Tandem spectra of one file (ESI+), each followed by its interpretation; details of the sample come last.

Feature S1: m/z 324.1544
69.0450 <7> [C3H5N2+]
70.0654 <18> [C4H8N+]
72.0810 <17> [C4H10N+]
74.0603 <26> [C3H8NO+]
84.0444 <9> [C4H6NO+]
84.0809 <10> [C5H10N+]
86.0601 <23> [C4H8NO+]
86.0965 <24> [C5H12N+]
110.0714 <14> [C5H8N3+]
113.0710 <26> [C5H9N2O+]
120.0809 <100> [C8H10N+]
121.0842 <8>
129.1023 <7> [C6H13N2O+ (C9H9NO4 lost)]
131.0817 <43> [C5H11N2O2+ (C10H11NO3 lost)]
159.0765 <31> [C6H11N2O3+ (C9H11NO2 lost)]
166.0863 <49> [C9H12NO2+ (C6H10N2O3 lost)]
177.1023 <20> [C10H13N2O+ (C5H9NO4 lost)]
306.1440 <9> [C15H20N3O4+ (H2O lost)]
Annotation: [M+H]+ of C15H21N3O5; a weak lead is Gly-Thr-Phe, CC(O)C(NC(=O)CN)C(=O)NC(Cc1ccccc1)C(=O)O or something close to it. Class: Carboxylic acids and derivatives. Estimated probability 0.63. RT = 1.2 min.
Chance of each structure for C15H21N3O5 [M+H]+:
Gly-Thr-Phe, CC(O)C(NC(=O)CN)C(=O)NC(Cc1ccccc1)C(=O)O: 0.63
Thr-Gly-Phe, CC(O)C(N)C(=O)NCC(=O)NC(Cc1ccccc1)C(=O)O: 0.05
other: 0.32

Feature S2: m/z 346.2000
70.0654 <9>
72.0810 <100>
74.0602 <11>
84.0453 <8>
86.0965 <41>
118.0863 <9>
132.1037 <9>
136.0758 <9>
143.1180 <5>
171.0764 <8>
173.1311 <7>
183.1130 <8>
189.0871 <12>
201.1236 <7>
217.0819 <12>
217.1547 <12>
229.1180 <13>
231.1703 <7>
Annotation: Small ions: 118.0863 C5H12NO2+, 86.0965 C5H12N+, 84.0453 C4H6NO+, 74.0602 C3H8NO+, 72.0810 C4H10N+, 70.0654 C4H8N+. No confident formula. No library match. RT = 1.2 min

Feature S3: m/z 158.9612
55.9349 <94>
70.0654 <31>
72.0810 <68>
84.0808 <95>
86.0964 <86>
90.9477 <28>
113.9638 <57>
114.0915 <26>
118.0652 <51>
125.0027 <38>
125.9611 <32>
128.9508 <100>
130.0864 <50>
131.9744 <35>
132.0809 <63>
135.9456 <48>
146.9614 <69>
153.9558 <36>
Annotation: Probably not a sample metabolite as such: iron adduct ion, FeC3H5NO3+. This scan alone may not settle the call. Estimated probability 0.95. RT = 1.2 min

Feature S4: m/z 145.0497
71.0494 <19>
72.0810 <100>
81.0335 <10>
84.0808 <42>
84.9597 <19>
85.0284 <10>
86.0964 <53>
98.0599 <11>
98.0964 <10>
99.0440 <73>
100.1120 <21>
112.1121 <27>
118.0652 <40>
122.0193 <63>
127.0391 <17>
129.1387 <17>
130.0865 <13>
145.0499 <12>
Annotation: Losses from the precursor: H2O to 127.0391, CH2O2 to 99.0440, C2H2O3 to 71.0494. Small ions: 85.0284 C4H5O2+. No confident formula. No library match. RT = 1.3 min

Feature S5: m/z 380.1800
60.0448 <11> [C2H6NO+]
70.0654 <29> [C4H8N+]
72.0810 <62> [C4H10N+]
74.0602 <26> [C3H8NO+]
84.0444 <11> [C4H6NO+]
86.0964 <25> [C5H12N+]
101.0709 <12> [C4H9N2O+]
116.0707 <17> [C5H10NO2+]
120.0809 <100> [C8H10N+]
121.0845 <10>
128.1071 <9> [C7H14NO+]
136.0759 <19> [C8H10NO+]
173.1286 <52> [C8H17N2O2+]
201.1266 <22> [C14H17O+ (C4H9N3O5 lost)]
216.0975 <11> [C8H14N3O4+ (C10H12O2 lost)]
219.1498 <38> [C13H19N2O+ (C5H7NO5 lost)]
237.1232 <12> [C12H17N2O3+ (C6H9NO3 lost)]
247.1445 <11> [C14H19N2O2+ (C4H7NO4 lost)]
Annotation: Likely Val-Phe-Asp, CC(C)C(N)C(=O)NC(Cc1ccccc1)C(=O)NC(CC(=O)O)C(=O)O or a close isomer (C18H25N3O6, [M+H]+). Estimated probability 0.70. RT = 1.3 min.
Chance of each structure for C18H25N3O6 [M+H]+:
Val-Phe-Asp, CC(C)C(N)C(=O)NC(Cc1ccccc1)C(=O)NC(CC(=O)O)C(=O)O: 0.70
other: 0.30

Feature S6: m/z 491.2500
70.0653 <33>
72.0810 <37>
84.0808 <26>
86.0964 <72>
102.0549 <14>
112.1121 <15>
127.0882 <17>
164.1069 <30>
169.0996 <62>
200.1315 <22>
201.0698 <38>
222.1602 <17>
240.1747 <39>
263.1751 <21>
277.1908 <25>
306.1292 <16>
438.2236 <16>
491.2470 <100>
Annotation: Small ions: 112.1121 C7H14N+, 102.0549 C4H8NO2+, 86.0964 C5H12N+, 84.0808 C5H10N+, 72.0810 C4H10N+, 70.0653 C4H8N+. No confident formula. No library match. RT = 1.3 min

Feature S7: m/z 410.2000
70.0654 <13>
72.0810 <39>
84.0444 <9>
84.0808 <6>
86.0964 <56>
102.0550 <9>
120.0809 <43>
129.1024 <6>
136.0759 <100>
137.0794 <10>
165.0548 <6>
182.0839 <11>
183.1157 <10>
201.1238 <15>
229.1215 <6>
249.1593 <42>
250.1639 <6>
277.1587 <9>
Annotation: Losses from the precursor: C12H20O10 to 86.0964. Small ions: 120.0809 C8H10N+, 102.0550 C4H8NO2+, 86.0964 C5H12N+, 84.0808 C5H10N+, 84.0444 C4H6NO+, 72.0810 C4H10N+, 70.0654 C4H8N+. No confident formula. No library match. RT = 1.3 min

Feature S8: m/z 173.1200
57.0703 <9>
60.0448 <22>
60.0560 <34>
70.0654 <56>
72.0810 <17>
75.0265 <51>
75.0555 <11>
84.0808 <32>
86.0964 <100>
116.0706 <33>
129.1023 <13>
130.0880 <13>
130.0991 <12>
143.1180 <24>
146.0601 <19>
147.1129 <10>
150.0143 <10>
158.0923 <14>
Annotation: No confident formula. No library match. RT = 1.3 min

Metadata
Species: Mus musculus
Mass spectrometer: Q Exactive
Material: feces
Genotype: Ldlr knockout
Medium: high-fat diet
Time: age 13 weeks
Method: RPLC positive mode Q Exactive
Treatment: air (control)
Health: healthy
Project: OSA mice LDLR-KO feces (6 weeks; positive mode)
